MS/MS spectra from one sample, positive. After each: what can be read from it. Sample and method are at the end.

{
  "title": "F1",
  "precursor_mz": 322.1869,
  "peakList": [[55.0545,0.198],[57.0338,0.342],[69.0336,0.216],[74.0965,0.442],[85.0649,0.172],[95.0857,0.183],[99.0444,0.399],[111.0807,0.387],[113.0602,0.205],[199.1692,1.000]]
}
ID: Best ion formula, uncertain: C14H28NO7+. RT = 5.4 min.
Annotated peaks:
  55.0545 C4H7+
  57.0338 C3H5O+
  69.0336 C4H5O+
  85.0649 C5H9O+
  95.0857 C7H11+
  99.0444 C5H7O2+
  111.0807 C7H11O+
  113.0602 C6H9O2+
  199.1692 C12H23O2+

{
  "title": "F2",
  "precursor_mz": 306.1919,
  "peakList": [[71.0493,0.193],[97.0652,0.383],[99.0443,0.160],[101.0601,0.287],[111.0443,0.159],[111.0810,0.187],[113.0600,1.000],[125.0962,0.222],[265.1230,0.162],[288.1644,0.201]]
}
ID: C14H28NO6+; most likely C14H24O6 as [M+NH4]+. No structure assigned. A better scan would help confirm this. RT = 5.0 min.
Chance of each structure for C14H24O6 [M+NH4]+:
  Mono(2-ethyl-5-carboxypentyl) adipate, CCC(CCCC(=O)O)COC(=O)CCCCC(=O)O 9%
  2-hydroxy-2-(4-hydroxyheptyl)-1,3-dioxonane-4,9-dione, CCCC(O)CCCC1(O)OC(=O)CCCCC(=O)O1 3%
  something else 88%
Annotated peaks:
  71.0493 C4H7O+
  97.0652 C6H9O+
  99.0443 C5H7O2+
  101.0601 C5H9O2+
  111.0443 C6H7O2+
  111.0810 C7H11O+
  113.0600 C6H9O2+
  125.0962 C8H13O+

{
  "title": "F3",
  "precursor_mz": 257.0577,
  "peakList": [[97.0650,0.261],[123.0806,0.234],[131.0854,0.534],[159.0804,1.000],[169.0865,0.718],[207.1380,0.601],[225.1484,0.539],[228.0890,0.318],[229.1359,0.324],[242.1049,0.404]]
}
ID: Best ion formula, uncertain: C11H14O5P+. RT = 5.3 min

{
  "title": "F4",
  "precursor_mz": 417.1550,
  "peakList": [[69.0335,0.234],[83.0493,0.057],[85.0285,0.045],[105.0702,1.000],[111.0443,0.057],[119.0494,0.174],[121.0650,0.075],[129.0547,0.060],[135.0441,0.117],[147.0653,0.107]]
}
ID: C22H25O8+; most likely C22H24O8 as [M+H]+. No structure assigned. RT = 5.1 min.
Annotated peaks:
  69.0335 C4H5O+
  83.0493 C5H7O+
  85.0285 C4H5O2+
  105.0702 C8H9+
  111.0443 C6H7O2+
  119.0494 C8H7O+
  121.0650 C8H9O+
  129.0547 C6H9O3+
  135.0441 C8H7O2+
  147.0653 C6H11O4+

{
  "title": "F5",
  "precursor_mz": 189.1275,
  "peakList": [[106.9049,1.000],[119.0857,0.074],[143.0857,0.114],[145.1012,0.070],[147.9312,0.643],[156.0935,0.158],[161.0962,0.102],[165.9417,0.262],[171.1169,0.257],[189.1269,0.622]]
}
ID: Best ion formula, uncertain: C13H17O+. Much of the strong signal is not assigned to this ion. RT = 5.1 min

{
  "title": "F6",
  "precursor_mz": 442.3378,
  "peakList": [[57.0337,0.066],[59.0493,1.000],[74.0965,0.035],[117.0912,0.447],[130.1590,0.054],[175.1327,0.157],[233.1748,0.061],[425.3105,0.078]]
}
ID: Likely PPG (7), CC(O)COC(C)COC(C)COC(C)COC(C)COC(C)COC(C)CO (C21H44O8, [M+NH4]+). Class: Organooxygen compounds. RT = 5.2 min.
Chance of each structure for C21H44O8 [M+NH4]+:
  PPG (7), CC(O)COC(C)COC(C)COC(C)COC(C)COC(C)COC(C)CO 86%
  CC(O)COCC(C)OCC(C)OCC(C)OCC(C)OCC(C)OCC(C)O 3%
  something else 11%
Annotated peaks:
  57.0337 C3H5O+
  59.0493 C3H7O+
  117.0912 C6H13O2+
  175.1327 C9H19O3+
  233.1748 C12H25O4+
  425.3105 C21H45O8+

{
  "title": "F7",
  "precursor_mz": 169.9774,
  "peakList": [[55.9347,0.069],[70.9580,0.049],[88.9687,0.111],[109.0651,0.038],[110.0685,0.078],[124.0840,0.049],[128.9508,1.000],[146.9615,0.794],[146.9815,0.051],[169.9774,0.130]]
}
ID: Reads as inorganic or metal-containing ion. RT = 5.0 min

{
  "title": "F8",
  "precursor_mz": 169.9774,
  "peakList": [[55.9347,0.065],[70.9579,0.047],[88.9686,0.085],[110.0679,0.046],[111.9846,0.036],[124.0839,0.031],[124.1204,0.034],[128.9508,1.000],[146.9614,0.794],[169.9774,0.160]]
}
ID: Reads as inorganic or metal-containing ion. RT = 5.5 min

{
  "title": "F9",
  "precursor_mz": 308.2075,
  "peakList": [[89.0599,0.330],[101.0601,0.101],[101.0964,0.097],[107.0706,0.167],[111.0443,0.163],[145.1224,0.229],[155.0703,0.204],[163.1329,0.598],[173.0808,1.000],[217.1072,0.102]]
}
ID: The ion is C14H30NO6+. RT = 5.5 min.
Annotated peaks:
  89.0599 C4H9O2+
  101.0601 C5H9O2+
  101.0964 C6H13O+
  107.0706 C4H11O3+
  111.0443 C6H7O2+
  145.1224 C8H17O2+
  155.0703 C8H11O3+
  163.1329 C8H19O3+

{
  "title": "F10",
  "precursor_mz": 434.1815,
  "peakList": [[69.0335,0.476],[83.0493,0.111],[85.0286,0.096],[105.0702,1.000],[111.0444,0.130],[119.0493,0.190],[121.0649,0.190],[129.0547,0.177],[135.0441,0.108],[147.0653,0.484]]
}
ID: C22H28NO8+; most likely C22H24O8 as [M+NH4]+. No structure assigned. RT = 5.1 min.
Annotated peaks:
  69.0335 C4H5O+
  83.0493 C5H7O+
  85.0286 C4H5O2+
  105.0702 C8H9+
  111.0444 C6H7O2+
  119.0493 C8H7O+
  121.0649 C8H9O+
  129.0547 C6H9O3+
  135.0441 C8H7O2+
  147.0653 C6H11O4+

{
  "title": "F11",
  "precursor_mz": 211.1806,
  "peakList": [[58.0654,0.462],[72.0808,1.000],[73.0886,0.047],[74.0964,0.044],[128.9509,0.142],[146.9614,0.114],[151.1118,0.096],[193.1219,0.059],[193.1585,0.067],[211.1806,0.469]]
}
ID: Best ion formula, uncertain: C12H23N2O+. RT = 5.5 min.
Annotated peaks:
  58.0654 C3H8N+
  72.0808 C4H10N+
  74.0964 C4H12N+
  151.1118 C10H15O+
  211.1806 precursor

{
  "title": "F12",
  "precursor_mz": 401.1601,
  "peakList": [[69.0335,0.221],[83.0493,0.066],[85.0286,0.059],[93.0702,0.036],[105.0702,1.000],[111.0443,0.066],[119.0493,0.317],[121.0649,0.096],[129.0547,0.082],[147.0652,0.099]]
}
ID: C22H25O7+; most likely C22H24O7 as [M+H]+. No structure assigned. RT = 5.5 min.
Chance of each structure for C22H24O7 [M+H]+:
  Cc1ccc(C(=O)OC2OC3COC(c4ccc(C)cc4)OC3C(O)C2O)cc1 7%
  Cc1ccc(C2OC3COC(c4ccc(C=O)cc4)OC3C(C(O)CO)O2)cc1 (in silico) 6%
  something else 87%
Annotated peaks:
  69.0335 C4H5O+
  83.0493 C5H7O+
  85.0286 C4H5O2+
  105.0702 C8H9+
  111.0443 C6H7O2+
  119.0493 C8H7O+
  121.0649 C8H9O+
  129.0547 C6H9O3+
  147.0652 C6H11O4+

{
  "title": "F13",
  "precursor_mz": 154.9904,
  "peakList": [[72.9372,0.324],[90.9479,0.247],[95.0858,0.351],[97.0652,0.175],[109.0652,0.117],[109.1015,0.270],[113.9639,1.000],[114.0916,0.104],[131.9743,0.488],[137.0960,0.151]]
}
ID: Probably not a sample metabolite as such: iron adduct ion, FeC4H7N2O+. RT = 5.4 min

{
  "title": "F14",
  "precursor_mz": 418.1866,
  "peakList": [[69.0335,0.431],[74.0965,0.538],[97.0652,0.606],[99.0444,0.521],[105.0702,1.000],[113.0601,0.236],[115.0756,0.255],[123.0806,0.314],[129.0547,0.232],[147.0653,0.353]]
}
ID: Best ion formula, uncertain: C22H28NO7+. RT = 5.5 min.
Annotated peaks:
  69.0335 C4H5O+
  97.0652 C6H9O+
  99.0444 C5H7O2+
  105.0702 C8H9+
  113.0601 C6H9O2+
  115.0756 C6H11O2+
  123.0806 C8H11O+
  129.0547 C6H9O3+
  147.0653 C6H11O4+

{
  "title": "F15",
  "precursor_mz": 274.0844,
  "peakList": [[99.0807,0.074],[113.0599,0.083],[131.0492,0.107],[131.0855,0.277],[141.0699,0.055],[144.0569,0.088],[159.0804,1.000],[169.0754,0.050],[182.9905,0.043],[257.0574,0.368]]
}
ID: Best ion formula, uncertain: C11H17NO5P+. RT = 5.3 min.
Annotated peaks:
  99.0807 C6H11O+
  113.0599 C6H9O2+
  131.0492 C9H7O+
  131.0855 C10H11+
  141.0699 C11H9+
  257.0574 C11H14O5P+

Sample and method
Species named by the depositors: Cyanobacteria
Instrument: Q Exactive
Study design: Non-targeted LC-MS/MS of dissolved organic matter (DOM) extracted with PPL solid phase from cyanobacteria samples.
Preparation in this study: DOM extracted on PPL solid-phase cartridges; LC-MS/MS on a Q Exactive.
Extract: PPL solid phase extraction
Material: dissolved organic matter PPL extract
Title: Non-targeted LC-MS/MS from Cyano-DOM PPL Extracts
